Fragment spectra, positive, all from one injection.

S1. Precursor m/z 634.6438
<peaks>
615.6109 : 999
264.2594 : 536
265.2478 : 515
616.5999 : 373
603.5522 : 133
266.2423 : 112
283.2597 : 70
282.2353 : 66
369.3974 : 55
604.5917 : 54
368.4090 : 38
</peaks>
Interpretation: Ion formula probably C42H82NO2+. The selected precursor is its M+2 isotope peak. Observed at 25.5 min.

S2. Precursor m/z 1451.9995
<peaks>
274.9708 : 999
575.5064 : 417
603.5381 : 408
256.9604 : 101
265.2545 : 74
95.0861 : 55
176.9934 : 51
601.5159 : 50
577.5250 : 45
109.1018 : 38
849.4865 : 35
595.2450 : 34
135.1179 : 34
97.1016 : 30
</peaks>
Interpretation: Likely formula C79H146O17P2 ([M+Na]+, ion C79H146NaO17P2+). Class: Glycerophospholipids. Observed at 25.5 min.
Fragment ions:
- 95.0861 C7H11+
- 176.9934 C3H7NaO5P+
- 256.9604 C3H8NaO8P2+
- 265.2545 C18H33O+
- 274.9708 C3H10NaO9P2+

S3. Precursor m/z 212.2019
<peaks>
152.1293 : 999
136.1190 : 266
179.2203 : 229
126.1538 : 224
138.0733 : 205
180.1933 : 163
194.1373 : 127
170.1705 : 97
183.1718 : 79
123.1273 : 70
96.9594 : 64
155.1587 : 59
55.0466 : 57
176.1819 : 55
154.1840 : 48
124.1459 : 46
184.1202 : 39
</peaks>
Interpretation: Ion formula probably C13H26NO+. Much of the strong signal is not assigned to this ion. Observed at 25.6 min.

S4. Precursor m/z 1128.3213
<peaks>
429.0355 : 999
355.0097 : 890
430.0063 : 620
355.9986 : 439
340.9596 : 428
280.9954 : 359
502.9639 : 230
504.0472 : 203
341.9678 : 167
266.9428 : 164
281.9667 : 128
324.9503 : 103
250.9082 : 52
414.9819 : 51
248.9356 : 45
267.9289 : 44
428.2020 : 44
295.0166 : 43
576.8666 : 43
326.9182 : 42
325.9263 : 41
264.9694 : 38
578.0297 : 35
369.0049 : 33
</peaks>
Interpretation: Reads as siloxane background ion. This scan alone may not settle the call. Observed at 25.6 min.

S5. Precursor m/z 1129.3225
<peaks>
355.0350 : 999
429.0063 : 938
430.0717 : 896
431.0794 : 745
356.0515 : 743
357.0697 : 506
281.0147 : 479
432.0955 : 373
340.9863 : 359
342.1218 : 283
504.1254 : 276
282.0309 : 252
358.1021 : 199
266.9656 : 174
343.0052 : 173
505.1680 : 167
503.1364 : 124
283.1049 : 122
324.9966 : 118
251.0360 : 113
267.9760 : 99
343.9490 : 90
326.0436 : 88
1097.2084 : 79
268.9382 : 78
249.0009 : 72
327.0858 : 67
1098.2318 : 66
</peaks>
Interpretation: Reads as siloxane background ion. This scan alone may not settle the call. Observed at 25.7 min.

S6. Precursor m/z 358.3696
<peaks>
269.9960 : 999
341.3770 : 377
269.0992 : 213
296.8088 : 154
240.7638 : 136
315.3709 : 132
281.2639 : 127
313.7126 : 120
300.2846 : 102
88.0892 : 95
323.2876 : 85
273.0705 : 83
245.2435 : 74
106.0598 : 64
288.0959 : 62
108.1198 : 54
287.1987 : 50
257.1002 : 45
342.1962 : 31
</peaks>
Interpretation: Ion formula C22H48NO2+; adduct and structure open. Observed at 25.7 min.

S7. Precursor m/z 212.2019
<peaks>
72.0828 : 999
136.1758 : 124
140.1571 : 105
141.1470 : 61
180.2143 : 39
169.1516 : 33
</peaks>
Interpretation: Ion formula probably C13H26NO+. Much of the strong signal is not assigned to this ion. Observed at 25.8 min.

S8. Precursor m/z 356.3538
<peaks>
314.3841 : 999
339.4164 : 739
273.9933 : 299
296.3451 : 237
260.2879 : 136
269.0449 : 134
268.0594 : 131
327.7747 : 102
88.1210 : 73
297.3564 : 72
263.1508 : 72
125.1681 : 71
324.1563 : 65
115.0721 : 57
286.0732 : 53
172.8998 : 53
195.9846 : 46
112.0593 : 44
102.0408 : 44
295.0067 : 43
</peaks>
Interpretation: Ion formula probably C22H46NO2+. Much of the strong signal is not assigned to this ion. Observed at 25.8 min.

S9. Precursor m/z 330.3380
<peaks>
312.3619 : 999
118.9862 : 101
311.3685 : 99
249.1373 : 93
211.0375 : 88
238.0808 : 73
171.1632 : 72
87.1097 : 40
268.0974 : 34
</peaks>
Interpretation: Ion formula probably C20H44NO2+. Much of the strong signal is not assigned to this ion. Observed at 25.8 min.

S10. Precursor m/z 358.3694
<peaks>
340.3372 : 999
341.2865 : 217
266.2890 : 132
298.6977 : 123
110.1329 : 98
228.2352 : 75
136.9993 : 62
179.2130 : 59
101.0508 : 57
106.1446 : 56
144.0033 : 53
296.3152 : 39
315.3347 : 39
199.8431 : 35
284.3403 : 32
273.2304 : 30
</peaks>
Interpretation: Ion formula probably C22H48NO2+. Observed at 25.9 min.

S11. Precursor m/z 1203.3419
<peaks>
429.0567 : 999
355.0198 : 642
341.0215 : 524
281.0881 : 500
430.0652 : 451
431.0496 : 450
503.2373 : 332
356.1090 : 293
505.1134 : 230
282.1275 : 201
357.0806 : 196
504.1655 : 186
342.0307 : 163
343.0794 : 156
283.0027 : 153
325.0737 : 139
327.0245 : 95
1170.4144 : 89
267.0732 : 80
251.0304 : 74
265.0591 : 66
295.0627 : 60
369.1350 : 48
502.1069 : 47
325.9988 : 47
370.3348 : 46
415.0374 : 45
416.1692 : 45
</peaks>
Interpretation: Reads as siloxane background ion. This scan alone may not settle the call. Observed at 26.0 min.

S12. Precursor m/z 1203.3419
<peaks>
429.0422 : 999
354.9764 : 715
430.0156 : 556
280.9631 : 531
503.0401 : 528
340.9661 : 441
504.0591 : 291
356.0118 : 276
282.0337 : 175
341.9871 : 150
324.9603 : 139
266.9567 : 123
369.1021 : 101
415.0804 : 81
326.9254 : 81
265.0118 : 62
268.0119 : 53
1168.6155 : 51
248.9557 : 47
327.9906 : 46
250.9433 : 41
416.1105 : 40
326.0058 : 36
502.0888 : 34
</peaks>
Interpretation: Reads as siloxane background ion. This scan alone may not settle the call. Observed at 26.0 min.

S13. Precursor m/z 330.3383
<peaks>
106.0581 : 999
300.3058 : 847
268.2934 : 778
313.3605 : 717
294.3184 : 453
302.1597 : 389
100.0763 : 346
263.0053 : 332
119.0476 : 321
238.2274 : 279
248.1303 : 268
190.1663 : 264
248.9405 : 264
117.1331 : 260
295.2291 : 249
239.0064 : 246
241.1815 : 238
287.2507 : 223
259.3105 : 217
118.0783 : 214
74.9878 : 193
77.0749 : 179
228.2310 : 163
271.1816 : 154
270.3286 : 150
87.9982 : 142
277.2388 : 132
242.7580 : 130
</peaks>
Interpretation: Ion formula probably C20H44NO2+. Much of the strong signal is not assigned to this ion. Observed at 26.0 min.

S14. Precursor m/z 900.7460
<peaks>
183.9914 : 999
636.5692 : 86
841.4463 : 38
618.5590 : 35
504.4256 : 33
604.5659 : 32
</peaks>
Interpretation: Ion formula probably C52H103NO8P+. Observed at 26.0 min.

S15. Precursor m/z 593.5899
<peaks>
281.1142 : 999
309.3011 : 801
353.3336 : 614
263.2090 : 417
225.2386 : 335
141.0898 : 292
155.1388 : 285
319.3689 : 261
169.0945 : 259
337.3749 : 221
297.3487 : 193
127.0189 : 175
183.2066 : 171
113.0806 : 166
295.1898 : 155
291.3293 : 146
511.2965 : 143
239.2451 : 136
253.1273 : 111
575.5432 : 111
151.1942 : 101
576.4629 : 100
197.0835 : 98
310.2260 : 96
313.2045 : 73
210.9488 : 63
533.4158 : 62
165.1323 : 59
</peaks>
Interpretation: Ion formula probably C39H77O3+. Another ion of the same compound would help confirm this. Much of the strong signal is not assigned to this ion. Observed at 26.1 min.

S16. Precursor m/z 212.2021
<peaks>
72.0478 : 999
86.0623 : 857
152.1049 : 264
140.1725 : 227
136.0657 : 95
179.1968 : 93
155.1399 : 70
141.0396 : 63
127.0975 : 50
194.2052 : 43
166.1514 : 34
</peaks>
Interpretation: Ion formula C13H26NO+; adduct and structure open. This scan alone may not settle the call. Much of the strong signal is not assigned to this ion. Observed at 26.1 min.

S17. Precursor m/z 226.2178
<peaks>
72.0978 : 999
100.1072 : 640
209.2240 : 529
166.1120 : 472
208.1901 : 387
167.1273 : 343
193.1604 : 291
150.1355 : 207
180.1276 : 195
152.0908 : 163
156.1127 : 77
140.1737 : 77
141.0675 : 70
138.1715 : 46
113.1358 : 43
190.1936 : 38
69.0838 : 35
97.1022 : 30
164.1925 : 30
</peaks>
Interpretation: Ion formula probably C14H28NO+. This scan alone may not settle the call. Much of the strong signal is not assigned to this ion. Observed at 26.1 min.

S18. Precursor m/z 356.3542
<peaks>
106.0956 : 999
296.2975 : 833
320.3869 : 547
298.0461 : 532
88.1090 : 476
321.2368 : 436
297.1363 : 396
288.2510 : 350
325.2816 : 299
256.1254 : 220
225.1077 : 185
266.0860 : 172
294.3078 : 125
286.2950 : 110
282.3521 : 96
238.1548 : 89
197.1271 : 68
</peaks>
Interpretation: Ion formula C22H46NO2+; adduct and structure open. Much of the strong signal is not assigned to this ion. Observed at 26.2 min.

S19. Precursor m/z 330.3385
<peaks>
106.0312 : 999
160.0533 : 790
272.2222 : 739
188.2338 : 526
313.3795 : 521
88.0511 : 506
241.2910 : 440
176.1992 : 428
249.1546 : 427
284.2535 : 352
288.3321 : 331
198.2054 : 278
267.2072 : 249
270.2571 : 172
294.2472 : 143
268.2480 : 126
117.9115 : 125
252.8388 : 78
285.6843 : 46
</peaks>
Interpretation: Ion formula probably C20H44NO2+. Much of the strong signal is not assigned to this ion. Observed at 26.2 min.

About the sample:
Species: Homo sapiens
MS platform: LTQ Orbitrap Velos
Time: 48 h
Strain: HEK293T
Material: cells
Treatment: viral protein NSP9 plasmid
Title: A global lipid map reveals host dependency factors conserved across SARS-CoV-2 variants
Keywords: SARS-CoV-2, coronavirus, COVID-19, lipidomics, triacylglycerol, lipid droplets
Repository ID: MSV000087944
